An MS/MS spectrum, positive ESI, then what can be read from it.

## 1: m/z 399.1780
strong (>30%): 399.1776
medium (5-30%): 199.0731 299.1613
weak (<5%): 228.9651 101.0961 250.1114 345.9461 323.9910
Best ion formula, uncertain: C21H28NaO6+. This scan alone may not settle the call. The spectrum may be mixed. Elutes at 3.5 min. CE 23.
Peaks:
399.1776: precursor
299.1613: C17H24NaO3+
199.0731: C11H12NaO2+
101.0961: C6H13O+

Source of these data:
Sample origin: Homo sapiens
Acquired on: Thermo Orbitrap Exploris 240
Treatment: HCMV infection (TB40/E-GFP)
Strain: HFF-hTERT fibroblasts
Time: 48 hours post infection
Material: cultured fibroblast cells
Sample: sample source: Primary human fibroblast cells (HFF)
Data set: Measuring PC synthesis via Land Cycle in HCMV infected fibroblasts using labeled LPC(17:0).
